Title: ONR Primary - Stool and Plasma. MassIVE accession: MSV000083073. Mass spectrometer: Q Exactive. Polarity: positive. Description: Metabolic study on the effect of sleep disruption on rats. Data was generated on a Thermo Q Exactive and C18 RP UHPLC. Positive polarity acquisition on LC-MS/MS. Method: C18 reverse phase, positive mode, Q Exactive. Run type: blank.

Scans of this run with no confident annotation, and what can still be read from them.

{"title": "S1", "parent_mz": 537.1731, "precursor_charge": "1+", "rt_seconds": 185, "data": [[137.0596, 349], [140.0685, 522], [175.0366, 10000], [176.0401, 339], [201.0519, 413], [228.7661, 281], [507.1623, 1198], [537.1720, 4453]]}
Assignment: C27H30NaO10+; most likely C27H30O10 as [M+Na]+. No structure assigned. This ion alone may not settle the call.
Annotated peaks: 175.0366 C8H8NaO3+; 201.0519 C10H10NaO3+; 507.1623 C26H28NaO9+ (CH2O lost); 537.1720 precursor

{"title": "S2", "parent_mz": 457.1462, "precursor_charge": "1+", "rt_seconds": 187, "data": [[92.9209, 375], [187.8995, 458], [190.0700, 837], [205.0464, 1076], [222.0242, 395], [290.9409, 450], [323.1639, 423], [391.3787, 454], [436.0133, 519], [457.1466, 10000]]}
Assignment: Tentative composition C22H26NaO9+. This ion alone may not settle the call.

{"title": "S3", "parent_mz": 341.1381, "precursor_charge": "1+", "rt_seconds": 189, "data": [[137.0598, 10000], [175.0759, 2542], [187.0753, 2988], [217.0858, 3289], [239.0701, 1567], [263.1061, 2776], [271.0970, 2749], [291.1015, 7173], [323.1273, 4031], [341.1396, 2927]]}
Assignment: [M+H-H2O]+ of C20H22O6; best candidate, uncertain: pinoresinol, COc1cc(C2OCC3C(c4ccc(O)c(OC)c4)OCC23)ccc1O.
Candidates for C20H22O6 [M+H-H2O]+, with the chance of each: pinoresinol, COc1cc(C2OCC3C(c4ccc(O)c(OC)c4)OCC23)ccc1O: 0.70; COc1cc(C2c3cc(O)c(OC)cc3CC3C(O)OCC23)ccc1O: 0.08; COc1cc(C2c3cc(O)c(OC)cc3C(O)C3COCC23)ccc1O: 0.07; something else: 0.15
Annotated peaks: 137.0598 C8H9O2+; 175.0759 C11H11O2+; 187.0753 C12H11O2+; 217.0858 C13H13O3+; 239.0701 C15H11O3+; 271.0970 C16H15O4+ (C4H6O lost); 291.1015 C19H15O3+ (CH6O2 lost); 341.1396 precursor

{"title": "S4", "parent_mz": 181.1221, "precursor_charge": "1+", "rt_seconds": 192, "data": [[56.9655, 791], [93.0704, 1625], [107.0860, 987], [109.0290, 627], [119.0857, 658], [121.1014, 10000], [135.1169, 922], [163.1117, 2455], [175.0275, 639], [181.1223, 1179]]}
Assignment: C11H17O2+; most likely C11H16O2 as [M+H]+. No structure assigned.
Annotated peaks: 93.0704 C7H9+ (C4H8O2 lost); 107.0860 C8H11+ (C3H6O2 lost); 109.0290 C6H5O2+ (C5H12 lost); 119.0857 C9H11+ (C2H6O2 lost); 121.1014 C9H13+ (C2H4O2 lost); 135.1169 C10H15+ (CH2O2 lost); 163.1117 C11H15O+ (H2O lost); 181.1223 precursor

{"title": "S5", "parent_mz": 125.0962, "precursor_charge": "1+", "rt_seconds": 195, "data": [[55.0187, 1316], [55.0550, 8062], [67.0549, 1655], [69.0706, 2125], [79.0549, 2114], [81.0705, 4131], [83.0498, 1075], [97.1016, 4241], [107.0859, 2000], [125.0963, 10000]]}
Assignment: C8H13O+; most likely C8H12O as [M+H]+. No structure assigned.
Annotated peaks: 55.0187 C3H3O+ (C5H10 lost); 55.0550 C4H7+ (C4H6O lost); 67.0549 C5H7+ (C3H6O lost); 69.0706 C5H9+ (C3H4O lost); 79.0549 C6H7+ (C2H6O lost); 81.0705 C6H9+ (C2H4O lost); 83.0498 C5H7O+ (C3H6 lost); 97.1016 C7H13+ (CO lost); 107.0859 C8H11+ (H2O lost); 125.0963 precursor

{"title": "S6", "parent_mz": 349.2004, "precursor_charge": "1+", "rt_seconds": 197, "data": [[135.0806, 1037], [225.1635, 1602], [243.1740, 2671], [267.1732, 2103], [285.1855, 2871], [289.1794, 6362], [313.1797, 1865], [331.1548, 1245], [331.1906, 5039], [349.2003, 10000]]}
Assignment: C20H29O5+; most likely C20H28O5 as [M+H]+. No structure assigned.
Candidates for C20H28O5 [M+H]+, with the chance of each: CC(=O)OC1CCC2(C)C(C1)CC1OC3OC(=O)C4(C)CCC2C1C34: 0.05; Gibberellin A53, C=C1CC23CC1(O)CCC2C1(C)CCCC(C)(C(=O)O)C1C3C(=O)O: 0.05; something else: 0.90
Annotated peaks: 135.0806 C9H11O+; 225.1635 C17H21+; 243.1740 C17H23O+; 285.1855 C19H25O2+ (CH2O2 + H2O lost); 313.1797 C20H25O3+ (2 H2O lost); 331.1906 C20H27O4+ (H2O lost); 349.2003 precursor

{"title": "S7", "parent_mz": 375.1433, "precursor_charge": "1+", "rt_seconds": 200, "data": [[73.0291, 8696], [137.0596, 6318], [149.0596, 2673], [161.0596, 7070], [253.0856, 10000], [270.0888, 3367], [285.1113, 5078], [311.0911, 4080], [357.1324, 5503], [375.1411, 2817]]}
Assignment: [M+H]+ of C20H22O7; a weak lead is COc1cc(C2Oc3c(OC)cc(C(=O)CCO)cc3C2CO)ccc1O or something close to it.
Candidates for C20H22O7 [M+H]+, with the chance of each: COc1cc(C2Oc3c(OC)cc(C(=O)CCO)cc3C2CO)ccc1O: 0.36; something else: 0.64
Annotated peaks: 73.0291 C3H5O2+; 137.0596 C8H9O2+; 149.0596 C9H9O2+; 161.0596 C10H9O2+; 253.0856 C16H13O3+; 270.0888 C16H14O4+•; 375.1411 precursor

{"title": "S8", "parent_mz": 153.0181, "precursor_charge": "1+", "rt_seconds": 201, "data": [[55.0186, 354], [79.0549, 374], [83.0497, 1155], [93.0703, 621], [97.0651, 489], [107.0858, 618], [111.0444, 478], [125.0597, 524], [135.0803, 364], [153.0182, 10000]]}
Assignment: Tentative composition C7H5O4+. The call may need more than this one scan.

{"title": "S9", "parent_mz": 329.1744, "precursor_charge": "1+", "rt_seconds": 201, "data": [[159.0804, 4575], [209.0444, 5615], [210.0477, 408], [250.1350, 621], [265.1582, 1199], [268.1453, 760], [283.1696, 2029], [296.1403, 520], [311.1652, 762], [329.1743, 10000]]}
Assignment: The ion is C20H25O4+. This scan alone may not settle the call.
Annotated peaks: 159.0804 C11H11O+; 250.1350 C18H18O+•; 283.1696 C19H23O2+ (CH2O2 lost); 311.1652 C20H23O3+ (H2O lost); 329.1743 precursor

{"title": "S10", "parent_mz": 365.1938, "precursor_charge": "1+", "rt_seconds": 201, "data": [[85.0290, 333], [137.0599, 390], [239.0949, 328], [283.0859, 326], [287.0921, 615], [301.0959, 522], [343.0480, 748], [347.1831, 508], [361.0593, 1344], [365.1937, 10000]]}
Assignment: Tentative composition C18H30NaO6+.

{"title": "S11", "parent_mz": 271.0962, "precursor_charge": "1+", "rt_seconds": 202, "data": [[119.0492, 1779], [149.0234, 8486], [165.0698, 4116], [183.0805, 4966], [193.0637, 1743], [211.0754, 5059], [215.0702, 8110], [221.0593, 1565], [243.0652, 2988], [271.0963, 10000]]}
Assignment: C16H15O4+; most likely C16H14O4 as [M+H]+. No structure assigned. This scan alone may not settle the call.
Candidates for C16H14O4 [M+H]+, with the chance of each: COc1cc(C=Cc2ccc(O)c(C=O)c2)ccc1O: 0.10; COc1cc(C=Cc2ccc(O)cc2)cc(C=O)c1O (in silico): 0.04; something else: 0.86
Annotated peaks: 119.0492 C8H7O+; 149.0234 C8H5O3+; 165.0698 C13H9+; 183.0805 C13H11O+ (C3H4O3 lost); 211.0754 C14H11O2+ (C2H4O2 lost); 215.0702 C13H11O3+ (C3H4O lost); 221.0593 C15H9O2+ (CH6O2 lost); 243.0652 C14H11O4+ (C2H4 lost); 271.0963 precursor

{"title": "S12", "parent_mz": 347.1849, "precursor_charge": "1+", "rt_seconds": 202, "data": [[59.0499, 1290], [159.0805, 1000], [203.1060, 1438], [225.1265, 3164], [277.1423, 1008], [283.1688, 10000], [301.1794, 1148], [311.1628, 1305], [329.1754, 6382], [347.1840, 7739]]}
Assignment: Neutral losses: H2O to 329.1754, CH2O2 to 301.1794, CH2O2 + H2O to 283.1688.

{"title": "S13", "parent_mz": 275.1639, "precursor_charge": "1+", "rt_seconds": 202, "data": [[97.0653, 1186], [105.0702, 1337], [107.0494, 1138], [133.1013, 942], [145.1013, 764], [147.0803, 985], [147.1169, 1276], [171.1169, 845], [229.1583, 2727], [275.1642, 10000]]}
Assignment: [M+H]+ of C17H22O3; a weak lead is CC12CCCC3(OC1=O)C2CC=C1CC(=O)CCC13C or something close to it.
Candidates for C17H22O3 [M+H]+, with the chance of each: CC12CCCC3(OC1=O)C2CC=C1CC(=O)CCC13C: 0.19; CC1(C(=O)O)CCCC2(C)C3=CC(=O)CCC3=CCC12: 0.07; CC12CCC(=O)C=C1CCC1C2=CCCC1(C)C(=O)O: 0.06; CC1C(=O)CCC2(C)C1=CCC1(C(=O)O)CCCC=C21: 0.05; something else: 0.63
Annotated peaks: 97.0653 C6H9O+; 105.0702 C8H9+; 107.0494 C7H7O+; 133.1013 C10H13+; 145.1013 C11H13+; 147.0803 C10H11O+; 147.1169 C11H15+; 171.1169 C13H15+; 229.1583 C16H21O+ (CH2O2 lost); 275.1642 precursor

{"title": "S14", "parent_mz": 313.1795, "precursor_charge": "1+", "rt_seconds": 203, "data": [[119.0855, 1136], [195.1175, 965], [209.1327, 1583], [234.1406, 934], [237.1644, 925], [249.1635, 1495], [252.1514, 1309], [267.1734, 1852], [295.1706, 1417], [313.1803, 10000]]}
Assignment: The ion is C20H25O3+.
Annotated peaks: 119.0855 C9H11+; 195.1175 C15H15+; 209.1327 C16H17+; 234.1406 C18H18+•; 237.1644 C18H21+ (C2H4O3 lost); 249.1635 C19H21+ (CH2O2 + H2O lost); 252.1514 C18H20O+•; 295.1706 C20H23O2+ (H2O lost); 313.1803 precursor

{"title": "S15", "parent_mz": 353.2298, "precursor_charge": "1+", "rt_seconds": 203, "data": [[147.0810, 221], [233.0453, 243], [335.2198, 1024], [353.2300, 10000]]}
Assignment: Tentative composition C18H34NaO5+.
Annotated peaks: 147.0810 C10H11O+; 335.2198 C18H32NaO4+ (H2O lost); 353.2300 precursor

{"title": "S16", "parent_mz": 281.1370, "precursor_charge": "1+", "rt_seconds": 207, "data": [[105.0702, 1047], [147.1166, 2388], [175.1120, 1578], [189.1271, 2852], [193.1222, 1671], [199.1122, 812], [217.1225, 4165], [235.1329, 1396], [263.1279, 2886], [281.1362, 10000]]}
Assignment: Neutral losses: H2O to 263.1279, CH2O2 to 235.1329, CH2O2 + H2O to 217.1225. Low-mass fragments fit 105.0702 C8H9+.

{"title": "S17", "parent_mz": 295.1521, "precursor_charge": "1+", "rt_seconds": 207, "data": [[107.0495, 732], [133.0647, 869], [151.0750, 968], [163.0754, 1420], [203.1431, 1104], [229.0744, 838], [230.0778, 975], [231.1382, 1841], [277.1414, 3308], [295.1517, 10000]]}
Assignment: Neutral losses: H2O to 277.1414. Low-mass fragments fit 133.0647 C9H9O+.

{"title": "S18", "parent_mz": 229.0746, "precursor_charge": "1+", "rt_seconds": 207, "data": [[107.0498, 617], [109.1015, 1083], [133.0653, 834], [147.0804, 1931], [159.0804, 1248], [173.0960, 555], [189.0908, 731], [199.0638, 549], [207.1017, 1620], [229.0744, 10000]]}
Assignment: Neutral losses: CH2O to 199.0638. Low-mass fragments fit 159.0804 C11H11O+, 147.0804 C10H11O+, 109.1015 C8H13+, 107.0498 C7H7O+.

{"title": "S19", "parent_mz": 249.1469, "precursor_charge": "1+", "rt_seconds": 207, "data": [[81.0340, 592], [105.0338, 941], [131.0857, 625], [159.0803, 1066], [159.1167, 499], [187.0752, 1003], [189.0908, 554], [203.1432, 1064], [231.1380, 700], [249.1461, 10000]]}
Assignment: Neutral losses: H2O to 231.1380. Low-mass fragments fit 159.1167 C12H15+, 131.0857 C10H11+, 81.0340 C5H5O+.

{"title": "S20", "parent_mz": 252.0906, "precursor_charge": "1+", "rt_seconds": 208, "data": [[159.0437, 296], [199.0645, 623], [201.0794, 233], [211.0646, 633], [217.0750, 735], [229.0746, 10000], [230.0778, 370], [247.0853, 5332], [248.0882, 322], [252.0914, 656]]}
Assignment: Likely metal adduct ion.

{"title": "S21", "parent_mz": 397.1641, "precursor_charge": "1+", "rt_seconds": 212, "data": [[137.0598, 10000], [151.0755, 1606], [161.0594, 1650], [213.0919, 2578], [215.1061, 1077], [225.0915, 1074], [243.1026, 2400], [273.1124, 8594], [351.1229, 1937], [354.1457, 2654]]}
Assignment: Neutral losses: C2H6O to 351.1229.

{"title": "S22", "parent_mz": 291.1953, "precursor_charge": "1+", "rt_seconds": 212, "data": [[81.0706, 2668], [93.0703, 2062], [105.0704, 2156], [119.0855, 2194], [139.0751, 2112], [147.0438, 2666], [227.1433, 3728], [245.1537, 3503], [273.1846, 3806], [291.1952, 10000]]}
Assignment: The ion is C18H27O3+.
Annotated peaks: 81.0706 C6H9+; 93.0703 C7H9+; 105.0704 C8H9+; 119.0855 C9H11+; 139.0751 C8H11O2+; 147.0438 C9H7O2+; 227.1433 C16H19O+ (C2H8O2 lost); 245.1537 C16H21O2+ (C2H6O lost); 291.1952 precursor

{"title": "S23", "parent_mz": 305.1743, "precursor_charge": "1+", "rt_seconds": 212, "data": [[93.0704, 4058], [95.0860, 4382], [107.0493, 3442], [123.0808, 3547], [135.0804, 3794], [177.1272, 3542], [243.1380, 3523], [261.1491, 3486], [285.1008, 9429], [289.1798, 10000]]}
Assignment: Tentative composition C18H25O4+.
Annotated peaks: 93.0704 C7H9+; 95.0860 C7H11+; 107.0493 C7H7O+; 123.0808 C8H11O+; 135.0804 C9H11O+; 177.1272 C12H17O+; 243.1380 C16H19O2+ (C2H6O2 lost); 261.1491 C16H21O3+ (C2H4O lost)

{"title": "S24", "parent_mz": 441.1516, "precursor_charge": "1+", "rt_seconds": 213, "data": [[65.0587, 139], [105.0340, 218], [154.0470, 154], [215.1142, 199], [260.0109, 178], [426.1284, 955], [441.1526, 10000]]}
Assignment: Tentative composition C22H26NaO8+.
Annotated peaks: 105.0340 C7H5O+; 426.1284 C21H23NaO8+•; 441.1526 precursor

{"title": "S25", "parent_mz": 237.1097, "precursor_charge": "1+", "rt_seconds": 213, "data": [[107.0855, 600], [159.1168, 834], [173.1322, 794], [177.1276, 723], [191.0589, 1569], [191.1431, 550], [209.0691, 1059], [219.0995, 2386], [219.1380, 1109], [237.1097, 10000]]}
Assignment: Tentative composition C11H18NaO4+. The call may need more than this one scan.
Annotated peaks: 107.0855 C8H11+; 219.0995 C11H16NaO3+ (H2O lost); 237.1097 precursor

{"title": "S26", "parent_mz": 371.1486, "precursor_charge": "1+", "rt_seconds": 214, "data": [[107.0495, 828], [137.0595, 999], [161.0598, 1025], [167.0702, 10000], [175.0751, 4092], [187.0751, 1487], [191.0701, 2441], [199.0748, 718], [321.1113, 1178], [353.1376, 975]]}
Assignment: Tentative composition C21H23O6+.
Candidates for C21H24O7 [M+H-H2O]+, with the chance of each: Simulanol, COc1cc(C2Oc3c(OC)cc(C=CCO)cc3C2CO)cc(OC)c1O: 0.11; something else: 0.89
Annotated peaks: 107.0495 C7H7O+; 137.0595 C8H9O2+; 161.0598 C10H9O2+; 167.0702 C9H11O3+; 175.0751 C11H11O2+; 187.0751 C12H11O2+; 191.0701 C11H11O3+

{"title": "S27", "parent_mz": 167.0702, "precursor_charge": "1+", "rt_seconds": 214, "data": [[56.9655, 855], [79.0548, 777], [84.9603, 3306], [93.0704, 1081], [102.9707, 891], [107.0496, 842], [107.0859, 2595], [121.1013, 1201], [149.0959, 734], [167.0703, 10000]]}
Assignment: The ion is C9H11O3+.
Candidates, with the chance of each: COc1cc(CO)cc(OC)c1O as [M+H-H2O]+: 0.06; 2,4-Dimethoxybenzaldehyde, COc1ccc(C=O)c(OC)c1 as [M+H]+: 0.04; something else: 0.90
Annotated peaks: 79.0548 C6H7+ (C3H4O3 lost); 93.0704 C7H9+ (C2H2O3 lost); 107.0496 C7H7O+ (C2H4O2 lost); 167.0703 precursor

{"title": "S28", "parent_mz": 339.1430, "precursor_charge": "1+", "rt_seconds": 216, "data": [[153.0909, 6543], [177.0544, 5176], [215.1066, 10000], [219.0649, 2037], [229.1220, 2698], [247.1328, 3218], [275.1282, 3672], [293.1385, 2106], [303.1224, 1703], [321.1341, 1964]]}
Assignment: C17H23O7+; most likely C17H22O7 as [M+H]+. No structure assigned.
Annotated peaks: 153.0909 C9H13O2+; 177.0544 C10H9O3+; 215.1066 C14H15O2+; 219.0649 C12H11O4+; 229.1220 C15H17O2+; 247.1328 C15H19O3+ (C2H4O4 lost); 275.1282 C16H19O4+ (CH2O2 + H2O lost); 293.1385 C16H21O5+ (CH2O2 lost); 321.1341 C17H21O6+ (H2O lost)

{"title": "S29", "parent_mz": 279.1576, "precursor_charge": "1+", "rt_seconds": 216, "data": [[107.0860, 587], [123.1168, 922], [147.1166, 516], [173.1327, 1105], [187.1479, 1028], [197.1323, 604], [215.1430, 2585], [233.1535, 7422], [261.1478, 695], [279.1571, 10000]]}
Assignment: Neutral losses: CH2O2 to 233.1535, CH2O2 + H2O to 215.1430. Low-mass fragments fit 173.1327 C13H17+, 123.1168 C9H15+, 107.0860 C8H11+. Candidate ion formulas, none certain: C10H24N4O3P+ (score 0.37, explains 82%).

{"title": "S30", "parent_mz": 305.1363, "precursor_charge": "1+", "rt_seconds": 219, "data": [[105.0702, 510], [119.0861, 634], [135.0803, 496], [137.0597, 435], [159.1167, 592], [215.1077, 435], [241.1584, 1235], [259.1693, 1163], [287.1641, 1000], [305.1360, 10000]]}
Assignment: Tentative composition C15H22NaO5+.
Annotated peaks: 105.0702 C8H9+; 119.0861 C9H11+; 135.0803 C9H11O+; 137.0597 C8H9O2+; 159.1167 C12H15+; 215.1077 C14H15O2+ (CH7NaO3 lost); 305.1360 precursor

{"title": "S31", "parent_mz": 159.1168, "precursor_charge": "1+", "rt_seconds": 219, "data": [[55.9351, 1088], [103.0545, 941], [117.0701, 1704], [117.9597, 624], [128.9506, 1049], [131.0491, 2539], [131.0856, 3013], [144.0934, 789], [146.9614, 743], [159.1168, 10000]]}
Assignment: The ion is C12H15+.

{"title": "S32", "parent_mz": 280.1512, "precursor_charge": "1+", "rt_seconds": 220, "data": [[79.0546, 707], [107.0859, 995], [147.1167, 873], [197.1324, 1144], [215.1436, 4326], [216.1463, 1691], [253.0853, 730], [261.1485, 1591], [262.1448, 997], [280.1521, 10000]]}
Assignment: Tentative composition C13H23NNaO4+. This ion alone may not settle the call.

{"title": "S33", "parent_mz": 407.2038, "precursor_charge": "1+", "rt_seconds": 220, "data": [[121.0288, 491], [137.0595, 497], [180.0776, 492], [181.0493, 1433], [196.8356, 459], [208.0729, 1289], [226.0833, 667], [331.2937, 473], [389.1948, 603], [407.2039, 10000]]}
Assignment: Tentative composition C20H32NaO7+. This scan alone may not settle the call.
Annotated peaks: 121.0288 C7H5O2+; 137.0595 C8H9O2+; 180.0776 C10H12O3+•; 181.0493 C9H9O4+; 208.0729 C11H12O4+•; 226.0833 C11H14O5+•; 389.1948 C20H30NaO6+ (H2O lost); 407.2039 precursor

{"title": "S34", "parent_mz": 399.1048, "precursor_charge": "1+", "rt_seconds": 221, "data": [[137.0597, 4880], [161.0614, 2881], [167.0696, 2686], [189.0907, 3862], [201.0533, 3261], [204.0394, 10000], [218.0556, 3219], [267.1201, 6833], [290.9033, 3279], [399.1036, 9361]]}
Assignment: Tentative composition C19H20NaO8+.
Annotated peaks: 137.0597 C8H9O2+; 189.0907 C12H13O2+; 201.0533 C10H10NaO3+; 204.0394 C9H9NaO4+•; 218.0556 C10H11NaO4+•; 399.1036 precursor
